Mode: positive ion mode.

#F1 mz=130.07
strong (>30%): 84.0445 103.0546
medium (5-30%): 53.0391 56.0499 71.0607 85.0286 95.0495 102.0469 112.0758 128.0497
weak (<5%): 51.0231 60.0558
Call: Fragments with one fitting formula: 56.0499 C3H6N+, 53.0391 C4H5+. Formula: undetermined. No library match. Elutes at 4.8 min.

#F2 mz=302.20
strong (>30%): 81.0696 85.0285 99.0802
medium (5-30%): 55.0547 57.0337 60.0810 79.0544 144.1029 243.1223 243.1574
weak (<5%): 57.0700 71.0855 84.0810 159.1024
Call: Fragments with one fitting formula: 99.0802 C6H11O+, 85.0285 C4H5O2+, 81.0696 C6H9+, 79.0544 C6H7+, 60.0810 C3H10N+, 57.0337 C3H5O+, 55.0547 C4H7+. Often a marker: 85.0285 (the acylcarnitine marker); isomers are possible. Formula: undetermined. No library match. Elutes at 4.8 min.

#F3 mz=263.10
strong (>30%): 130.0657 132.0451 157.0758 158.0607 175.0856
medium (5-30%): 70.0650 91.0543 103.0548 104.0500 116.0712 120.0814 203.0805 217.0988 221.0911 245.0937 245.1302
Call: Fragments with one fitting formula: 104.0500 C7H6N+, 91.0543 C7H7+, 70.0650 C4H8N+. Formula: undetermined. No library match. Elutes at 4.8 min.

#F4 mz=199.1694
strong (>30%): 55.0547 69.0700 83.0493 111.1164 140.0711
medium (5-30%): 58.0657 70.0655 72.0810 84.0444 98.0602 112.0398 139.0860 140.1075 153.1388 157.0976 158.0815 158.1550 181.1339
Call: Fragments with one fitting formula: 153.1388 C9H17N2+, 140.1075 C8H14NO+, 111.1164 C8H15+, 83.0493 C5H7O+, 69.0700 C5H9+, 55.0547 C4H7+. Formula: undetermined. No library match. Elutes at 4.7 min.

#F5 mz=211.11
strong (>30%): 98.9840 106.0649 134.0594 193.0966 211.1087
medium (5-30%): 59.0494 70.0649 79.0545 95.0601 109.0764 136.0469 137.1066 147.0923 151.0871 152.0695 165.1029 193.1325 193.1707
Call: Fragments with one fitting formula: 151.0871 C8H11N2O+, 109.0764 C6H9N2+, 79.0545 C6H7+, 59.0494 C3H7O+. Formula: undetermined. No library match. Elutes at 4.8 min.

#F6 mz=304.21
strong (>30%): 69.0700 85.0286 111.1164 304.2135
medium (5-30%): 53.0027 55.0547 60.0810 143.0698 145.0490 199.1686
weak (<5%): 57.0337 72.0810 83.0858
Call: Fragments with one fitting formula: 111.1164 C8H15+, 85.0286 C4H5O2+, 69.0700 C5H9+, 60.0810 C3H10N+, 55.0547 C4H7+. Often a marker: 85.0286 (the acylcarnitine marker); isomers are possible. Formula: undetermined. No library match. Elutes at 4.7 min.

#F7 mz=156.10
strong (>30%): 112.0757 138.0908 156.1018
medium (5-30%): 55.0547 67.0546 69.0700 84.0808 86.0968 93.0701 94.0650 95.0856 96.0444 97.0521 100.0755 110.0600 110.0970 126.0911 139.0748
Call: Fragments with one fitting formula: 126.0911 C7H12NO+, 112.0757 C6H10NO+, 110.0600 C6H8NO+, 100.0755 C5H10NO+, 96.0444 C5H6NO+, 94.0650 C6H8N+, 86.0968 C5H12N+, 84.0808 C5H10N+. Formula: undetermined. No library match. Elutes at 4.7 min.

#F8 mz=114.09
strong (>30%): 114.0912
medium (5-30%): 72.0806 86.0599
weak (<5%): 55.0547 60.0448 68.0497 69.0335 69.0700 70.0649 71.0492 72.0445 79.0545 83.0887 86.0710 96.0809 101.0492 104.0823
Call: Fragments with one fitting formula: 96.0809 C6H10N+, 86.0710 C3H8N3+, 86.0599 C4H8NO+, 72.0806 C4H10N+, 72.0445 C3H6NO+, 71.0492 C4H7O+, 70.0649 C4H8N+, 69.0700 C5H9+, 69.0335 C4H5O+, 68.0497 C4H6N+, 60.0448 C2H6NO+, 55.0547 C4H7+. Often a marker: 70.0649 (proline immonium); isomers are possible. Formula: undetermined. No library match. Elutes at 4.7 min.

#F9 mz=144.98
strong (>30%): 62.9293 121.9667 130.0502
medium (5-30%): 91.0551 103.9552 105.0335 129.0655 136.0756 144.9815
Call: Likely inorganic or metal-containing ion. Estimated probability 0.80. Elutes at 4.7 min.

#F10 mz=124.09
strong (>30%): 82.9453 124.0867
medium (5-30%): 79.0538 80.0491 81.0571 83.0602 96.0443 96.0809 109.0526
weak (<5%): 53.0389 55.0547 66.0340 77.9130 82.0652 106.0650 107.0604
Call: Fragments with one fitting formula: 55.0547 C4H7+. Formula: undetermined. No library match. Elutes at 4.8 min.

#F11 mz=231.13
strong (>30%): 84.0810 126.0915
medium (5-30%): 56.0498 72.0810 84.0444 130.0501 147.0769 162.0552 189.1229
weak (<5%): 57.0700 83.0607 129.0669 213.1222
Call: Fragments with one fitting formula: 72.0810 C4H10N+. Formula: undetermined. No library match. Elutes at 4.7 min.

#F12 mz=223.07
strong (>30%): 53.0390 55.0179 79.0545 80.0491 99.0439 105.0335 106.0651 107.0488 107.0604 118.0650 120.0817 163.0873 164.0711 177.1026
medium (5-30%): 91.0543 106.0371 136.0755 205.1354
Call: Fragments with one fitting formula: 136.0755 C8H10NO+, 118.0650 C8H8N+, 107.0604 C6H7N2+, 107.0488 C7H7O+, 106.0651 C7H8N+, 99.0439 C5H7O2+, 91.0543 C7H7+, 80.0491 C5H6N+, 79.0545 C6H7+, 55.0179 C3H3O+, 53.0390 C4H5+. Often a marker: 136.0755 (tyrosine immonium), 91.0543 (benzyl or tropylium); isomers are possible. Formula: undetermined. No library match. Elutes at 4.7 min.

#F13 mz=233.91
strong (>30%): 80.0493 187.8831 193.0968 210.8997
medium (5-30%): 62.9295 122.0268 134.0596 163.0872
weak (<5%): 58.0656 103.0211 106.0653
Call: Likely inorganic or metal-containing ion. A better scan would help confirm this. Estimated probability 0.78. Elutes at 4.7 min.

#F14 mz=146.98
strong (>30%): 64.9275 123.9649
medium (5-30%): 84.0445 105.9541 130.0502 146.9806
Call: Formula: undetermined. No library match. Elutes at 4.7 min.

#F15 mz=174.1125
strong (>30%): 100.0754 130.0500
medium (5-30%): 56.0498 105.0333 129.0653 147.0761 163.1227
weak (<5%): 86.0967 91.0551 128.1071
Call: Fragments with one fitting formula: 130.0500 C5H8NO3+, 100.0754 C5H10NO+, 56.0498 C3H6N+. Formula: undetermined. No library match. Elutes at 4.8 min.

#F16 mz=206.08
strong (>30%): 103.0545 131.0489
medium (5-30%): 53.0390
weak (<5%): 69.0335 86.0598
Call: Fragments with one fitting formula: 103.0545 C8H7+, 53.0390 C4H5+. Formula: undetermined. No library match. Elutes at 4.8 min.

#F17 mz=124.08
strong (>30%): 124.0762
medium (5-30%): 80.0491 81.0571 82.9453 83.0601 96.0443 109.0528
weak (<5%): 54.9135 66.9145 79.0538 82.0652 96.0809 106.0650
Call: Formula: undetermined. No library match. Elutes at 4.8 min.

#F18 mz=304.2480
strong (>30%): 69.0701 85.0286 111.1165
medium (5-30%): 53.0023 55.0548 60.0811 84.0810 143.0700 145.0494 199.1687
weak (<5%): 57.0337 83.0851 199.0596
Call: Fragments with one fitting formula: 111.1165 C8H15+, 85.0286 C4H5O2+, 84.0810 C5H10N+, 69.0701 C5H9+, 60.0811 C3H10N+. Often a marker: 85.0286 (the acylcarnitine marker); isomers are possible. Formula: undetermined. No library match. Elutes at 4.7 min.

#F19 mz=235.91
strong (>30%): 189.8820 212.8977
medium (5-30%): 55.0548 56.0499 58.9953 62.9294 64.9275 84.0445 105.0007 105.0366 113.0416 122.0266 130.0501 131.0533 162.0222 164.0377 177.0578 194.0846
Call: Likely inorganic or metal-containing ion. A better scan would help confirm this. Estimated probability 0.78. Elutes at 4.7 min.

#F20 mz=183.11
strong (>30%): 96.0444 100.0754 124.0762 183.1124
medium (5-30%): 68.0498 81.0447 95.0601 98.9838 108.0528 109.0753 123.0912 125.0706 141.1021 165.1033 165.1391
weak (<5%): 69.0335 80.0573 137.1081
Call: Fragments with one fitting formula: 141.1021 C7H13N2O+, 125.0706 C6H9N2O+, 100.0754 C5H10NO+. Formula: undetermined. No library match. Elutes at 4.7 min.

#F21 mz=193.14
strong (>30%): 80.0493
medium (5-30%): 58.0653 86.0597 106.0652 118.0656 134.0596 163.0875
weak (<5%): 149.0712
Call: Formula: undetermined. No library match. Elutes at 4.8 min.

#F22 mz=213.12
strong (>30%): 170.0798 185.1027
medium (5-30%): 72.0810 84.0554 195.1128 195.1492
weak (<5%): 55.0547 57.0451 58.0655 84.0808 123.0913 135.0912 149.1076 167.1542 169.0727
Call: Fragments with one fitting formula: 72.0810 C4H10N+. Formula: undetermined. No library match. Elutes at 4.8 min.

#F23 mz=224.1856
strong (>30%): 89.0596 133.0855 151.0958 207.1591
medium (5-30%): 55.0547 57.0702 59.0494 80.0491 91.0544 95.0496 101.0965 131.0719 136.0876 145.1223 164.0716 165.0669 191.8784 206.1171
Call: Formula: undetermined. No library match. Elutes at 4.7 min.

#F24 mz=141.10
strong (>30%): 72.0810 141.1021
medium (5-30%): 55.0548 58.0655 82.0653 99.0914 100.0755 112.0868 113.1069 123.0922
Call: Fragments with one fitting formula: 113.1069 C6H13N2+, 112.0868 C5H10N3+, 99.0914 C5H11N2+, 72.0810 C4H10N+, 58.0655 C3H8N+. Formula: undetermined. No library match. Elutes at 4.7 min.

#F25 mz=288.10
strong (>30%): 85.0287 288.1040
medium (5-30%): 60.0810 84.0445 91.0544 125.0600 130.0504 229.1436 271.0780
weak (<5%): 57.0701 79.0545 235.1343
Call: Fragments with one fitting formula: 130.0504 C5H8NO3+, 125.0600 C7H9O2+, 91.0544 C7H7+, 85.0287 C4H5O2+, 84.0445 C4H6NO+, 60.0810 C3H10N+. Often a marker: 85.0287 (the acylcarnitine marker); isomers are possible. Formula: undetermined. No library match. Elutes at 4.7 min.

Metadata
Sample origin: Homo sapiens
Acquired on: Q Exactive
Method: pHILIC, Q Exactive, positive mode MS/MS
Extract: chloroform/methanol/water (1:3:1)
Clinical group: resistant hypertension patients
Smoking: Smoker
Material: urine
Title: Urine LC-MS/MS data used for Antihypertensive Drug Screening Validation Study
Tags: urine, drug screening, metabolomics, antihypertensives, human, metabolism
